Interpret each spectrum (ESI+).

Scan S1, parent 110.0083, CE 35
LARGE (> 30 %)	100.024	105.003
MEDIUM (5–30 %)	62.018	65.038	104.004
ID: Probably not a sample metabolite as such: magnesium adduct ion, MgC3H4NO2+. A better scan would help confirm this. RT 802 s.

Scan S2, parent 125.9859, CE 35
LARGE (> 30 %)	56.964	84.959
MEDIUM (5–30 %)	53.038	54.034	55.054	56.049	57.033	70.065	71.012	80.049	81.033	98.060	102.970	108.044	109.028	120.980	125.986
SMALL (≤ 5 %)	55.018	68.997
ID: Probably not a sample metabolite as such: calcium adduct ion, CaC3H4NO2+. The spectrum may be mixed. RT 803 s.

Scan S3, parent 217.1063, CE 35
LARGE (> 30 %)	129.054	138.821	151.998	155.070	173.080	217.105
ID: Likely formula C10H16O5 ([M+H]+, ion C10H17O5+). A better scan would help confirm this. RT 803 s.
Chance of each structure: Lactone G (AA-DEG), O=C1CCCCC(=O)OCCOCCO1 as [M+H]+ (30%) | bis(2-hydroxyethyl) hexanedioate, O=C(CCCCC(=O)OCCO)OCCO as [M+H-H2O]+ (12%) | something else (58%)

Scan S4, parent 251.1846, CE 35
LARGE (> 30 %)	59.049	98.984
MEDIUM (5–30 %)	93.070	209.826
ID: Peaks explained: 93.070 C7H9+, 59.049 C3H7O+. Ion formula probably C12H27O5+. The spectrum may be mixed. RT 803 s.
Chance of each structure for C12H26O5 [M+H]+: Tetrapropylene glycol, CC(O)COC(C)COC(C)COC(C)CO (40%) | something else (60%)

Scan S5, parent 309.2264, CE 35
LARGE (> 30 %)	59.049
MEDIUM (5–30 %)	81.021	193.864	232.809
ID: Tentatively PPG (5), CC(O)COC(C)COC(C)COC(C)COC(C)CO (C15H32O6, [M+H]+). RT 803 s.
Chance of each structure for C15H32O6 [M+H]+: PPG (5), CC(O)COC(C)COC(C)COC(C)COC(C)CO (53%) | something else (47%)

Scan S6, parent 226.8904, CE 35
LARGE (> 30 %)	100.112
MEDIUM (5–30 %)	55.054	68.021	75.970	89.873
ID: No annotation. The spectrum may be mixed. RT 803 s.

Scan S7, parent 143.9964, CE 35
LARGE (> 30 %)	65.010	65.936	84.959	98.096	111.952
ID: Likely inorganic or metal-containing ion. RT 804 s.

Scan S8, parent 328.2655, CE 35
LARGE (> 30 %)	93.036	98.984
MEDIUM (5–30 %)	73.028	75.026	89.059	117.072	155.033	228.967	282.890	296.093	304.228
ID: Unassigned. The spectrum may be mixed. RT 804 s.

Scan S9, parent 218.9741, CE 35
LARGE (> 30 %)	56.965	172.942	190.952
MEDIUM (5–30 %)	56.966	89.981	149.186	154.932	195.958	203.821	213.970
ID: Likely inorganic or metal-containing ion. RT 804 s.

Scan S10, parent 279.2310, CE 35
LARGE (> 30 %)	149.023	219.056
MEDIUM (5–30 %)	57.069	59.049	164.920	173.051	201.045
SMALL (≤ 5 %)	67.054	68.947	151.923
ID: Composition C18H31O2+; not identified further. A better scan would help confirm this. The spectrum may be mixed. RT 804 s.

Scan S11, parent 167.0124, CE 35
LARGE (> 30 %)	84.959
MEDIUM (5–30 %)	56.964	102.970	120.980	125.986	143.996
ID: Probably not a sample metabolite as such: calcium adduct ion, CaC5H7N2O2+. RT 804 s.

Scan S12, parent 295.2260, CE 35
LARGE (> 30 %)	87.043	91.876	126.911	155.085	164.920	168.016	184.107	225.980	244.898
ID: Composition C18H31O3+; not identified further. A better scan would help confirm this. Some main peaks are unassigned, so the spectrum may be mixed. RT 805 s.

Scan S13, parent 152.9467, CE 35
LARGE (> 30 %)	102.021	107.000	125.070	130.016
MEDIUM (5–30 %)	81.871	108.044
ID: Not annotated. RT 805 s.

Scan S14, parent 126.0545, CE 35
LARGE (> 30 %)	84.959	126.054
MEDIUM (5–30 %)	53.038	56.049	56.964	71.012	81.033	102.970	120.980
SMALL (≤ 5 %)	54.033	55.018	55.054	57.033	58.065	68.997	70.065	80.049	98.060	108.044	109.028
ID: Assigned ions: 71.012 C3H3O2+, 53.038 C4H5+. Likely formula C6H7NO2 ([M+H]+, ion C6H8NO2+). RT 805 s.

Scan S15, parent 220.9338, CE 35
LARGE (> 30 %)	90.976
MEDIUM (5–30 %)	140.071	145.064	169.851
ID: Likely inorganic or metal-containing ion. RT 805 s.

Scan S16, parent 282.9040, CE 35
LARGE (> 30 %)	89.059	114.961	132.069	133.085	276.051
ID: Likely inorganic or metal-containing ion. A better scan would help confirm this. The spectrum may be mixed. RT 805 s.

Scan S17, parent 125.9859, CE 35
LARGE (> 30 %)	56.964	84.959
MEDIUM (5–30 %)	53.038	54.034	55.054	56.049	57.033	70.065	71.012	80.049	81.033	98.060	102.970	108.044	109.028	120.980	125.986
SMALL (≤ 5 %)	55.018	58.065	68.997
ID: Probably not a sample metabolite as such: calcium adduct ion, CaC3H4NO2+. The spectrum may be mixed. RT 805 s.

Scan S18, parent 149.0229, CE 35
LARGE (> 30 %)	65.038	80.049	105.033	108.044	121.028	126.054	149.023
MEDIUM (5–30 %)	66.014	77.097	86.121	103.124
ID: Main product ions: 121.028 C7H5O2+, 105.033 C7H5O+, 65.038 C5H5+. Composition C8H5O3+; not identified further. Some main peaks are unassigned, so the spectrum may be mixed. The spectrum may be mixed. RT 806 s.

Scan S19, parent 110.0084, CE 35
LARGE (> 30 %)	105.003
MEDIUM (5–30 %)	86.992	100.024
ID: Probably not a sample metabolite as such: magnesium adduct ion, MgC3H4NO2+. RT 806 s.

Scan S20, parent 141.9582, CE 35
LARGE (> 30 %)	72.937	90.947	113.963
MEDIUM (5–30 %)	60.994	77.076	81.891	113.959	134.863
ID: Likely inorganic or metal-containing ion. RT 806 s.

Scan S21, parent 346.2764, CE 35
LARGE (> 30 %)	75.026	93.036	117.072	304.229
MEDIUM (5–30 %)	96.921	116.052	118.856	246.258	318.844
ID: Candidate ion formulas, none certain: C19H40NO2S+ 0.46. Precursor loses C3H6 to 304.229. RT 806 s.

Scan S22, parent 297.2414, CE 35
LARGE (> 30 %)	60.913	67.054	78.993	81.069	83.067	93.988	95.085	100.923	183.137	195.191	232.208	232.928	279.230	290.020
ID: Fragment formulas: 279.230 C18H31O2+, 183.137 C11H19O2+, 95.085 C7H11+, 81.069 C6H9+, 67.054 C5H7+. Composition C18H33O3+; not identified further. Some main peaks are unassigned, so the spectrum may be mixed. RT 806 s.

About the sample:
Species: Homo sapiens
MS platform: Obitrap ID-X Tribrid
Sample metadata: method: HILIC, positive ESI, metabolomics; clinical group: deceased body donor; decomposition stage: Fresh; time: 2-10 days (fresh, pre-placement); material: tibial bone
Dataset: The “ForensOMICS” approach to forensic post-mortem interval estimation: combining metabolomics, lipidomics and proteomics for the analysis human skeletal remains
